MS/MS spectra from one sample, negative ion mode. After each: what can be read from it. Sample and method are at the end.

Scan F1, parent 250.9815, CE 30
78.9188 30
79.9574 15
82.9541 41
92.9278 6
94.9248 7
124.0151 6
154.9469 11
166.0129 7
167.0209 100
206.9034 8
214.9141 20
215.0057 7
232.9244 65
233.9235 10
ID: Likely inorganic or metal-containing ion. (p = 0.80). It comes off at 48 s.

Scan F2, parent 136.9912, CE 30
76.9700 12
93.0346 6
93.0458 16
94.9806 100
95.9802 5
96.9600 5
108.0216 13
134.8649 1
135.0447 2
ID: Likely inorganic or metal-containing ion. (p = 0.80) The spectrum may be mixed. It comes off at 51 s.

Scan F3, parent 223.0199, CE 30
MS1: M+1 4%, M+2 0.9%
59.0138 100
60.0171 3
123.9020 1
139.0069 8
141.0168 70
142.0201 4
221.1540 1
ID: Likely salt cluster ion: C6H9O6Na2-. (p = 0.97). It comes off at 51 s.

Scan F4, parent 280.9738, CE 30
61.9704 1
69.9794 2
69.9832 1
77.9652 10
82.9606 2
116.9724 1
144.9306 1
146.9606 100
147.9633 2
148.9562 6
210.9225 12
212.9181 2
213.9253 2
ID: Likely inorganic or metal-containing ion. (p = 0.80) The spectrum may be mixed. It comes off at 48 s.

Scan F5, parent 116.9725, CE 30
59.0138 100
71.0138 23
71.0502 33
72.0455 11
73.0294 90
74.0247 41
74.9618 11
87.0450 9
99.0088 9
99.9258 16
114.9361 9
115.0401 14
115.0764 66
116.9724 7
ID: Mass differences fit C2H2O to 74.9618. It comes off at 47 s.

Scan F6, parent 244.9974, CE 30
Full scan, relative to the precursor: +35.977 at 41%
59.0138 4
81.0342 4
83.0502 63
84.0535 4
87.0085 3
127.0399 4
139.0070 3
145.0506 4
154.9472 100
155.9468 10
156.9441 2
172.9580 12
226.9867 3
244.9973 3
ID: Likely inorganic or metal-containing ion. A better scan would help confirm this. (p = 0.78). It comes off at 50 s.

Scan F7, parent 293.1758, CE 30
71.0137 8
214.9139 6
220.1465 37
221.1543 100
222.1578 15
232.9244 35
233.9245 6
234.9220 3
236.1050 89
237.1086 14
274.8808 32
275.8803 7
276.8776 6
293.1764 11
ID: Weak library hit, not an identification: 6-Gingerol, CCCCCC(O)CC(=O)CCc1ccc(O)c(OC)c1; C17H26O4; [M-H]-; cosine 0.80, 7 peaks. Candidate ion formulas, none certain: C17H25O4- (50% of fragment height). If C17H25O4-: main product ions: 221.1543 C14H21O2-, 71.0137 C3H3O2-. The spectrum may be mixed. It comes off at 51 s.

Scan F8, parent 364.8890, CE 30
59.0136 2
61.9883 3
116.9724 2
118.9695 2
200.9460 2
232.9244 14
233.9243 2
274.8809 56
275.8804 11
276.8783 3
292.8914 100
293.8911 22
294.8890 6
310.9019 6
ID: Likely inorganic or metal-containing ion. (p = 0.80). It comes off at 48 s.

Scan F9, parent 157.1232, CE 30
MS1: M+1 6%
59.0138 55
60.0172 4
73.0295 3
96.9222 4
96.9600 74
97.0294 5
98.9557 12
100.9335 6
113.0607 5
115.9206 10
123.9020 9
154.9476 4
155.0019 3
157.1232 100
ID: Best ion formula, uncertain: C9H17O2-. It comes off at 47 s.

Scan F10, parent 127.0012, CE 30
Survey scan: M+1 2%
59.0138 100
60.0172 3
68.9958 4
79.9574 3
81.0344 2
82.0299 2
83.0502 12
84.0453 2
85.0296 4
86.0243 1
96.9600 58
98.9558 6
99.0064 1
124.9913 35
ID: Small ions: 59.0138 C2H3O2-. It comes off at 48 s.

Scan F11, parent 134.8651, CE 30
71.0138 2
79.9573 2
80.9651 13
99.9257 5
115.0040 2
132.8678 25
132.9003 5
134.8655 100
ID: Likely inorganic or metal-containing ion. A better scan would help confirm this. (p = 0.78) The spectrum may be mixed. It comes off at 48 s.

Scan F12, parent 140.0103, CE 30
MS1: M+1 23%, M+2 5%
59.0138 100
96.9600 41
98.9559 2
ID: Likely formula C3H8O4S ([M-H]-, ion C3H7O4S-). The selected precursor is its M+1 isotope peak. (p = 0.86). It comes off at 47 s.

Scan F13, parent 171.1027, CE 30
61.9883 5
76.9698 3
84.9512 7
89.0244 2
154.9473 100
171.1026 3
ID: Best ion formula, uncertain: C9H15O3-. Much of the strong signal is not assigned to this ion. The spectrum may be mixed. It comes off at 50 s.

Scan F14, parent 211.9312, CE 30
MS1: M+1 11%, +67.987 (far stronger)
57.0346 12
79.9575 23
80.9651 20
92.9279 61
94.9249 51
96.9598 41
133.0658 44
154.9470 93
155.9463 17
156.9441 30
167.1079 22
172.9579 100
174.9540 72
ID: Likely inorganic or metal-containing ion. (p = 0.80). It comes off at 48 s.

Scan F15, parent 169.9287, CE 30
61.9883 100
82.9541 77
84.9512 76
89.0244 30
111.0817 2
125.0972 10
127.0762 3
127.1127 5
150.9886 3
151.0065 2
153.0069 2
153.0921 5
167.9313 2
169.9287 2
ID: No confident match or formula. It comes off at 51 s.

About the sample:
Sample origin: Homo sapiens
MS platform: Thermo Q Exactive Orbitrap
Clinical group: treatment-resistant depression
Material: blood serum
Run details: sample source: Blood serum; chromatography: Reversed phase; ACQUITY UPLC BEH C18 (50 x 2.1 mm, 1.7 µm); treatment: D
Dataset: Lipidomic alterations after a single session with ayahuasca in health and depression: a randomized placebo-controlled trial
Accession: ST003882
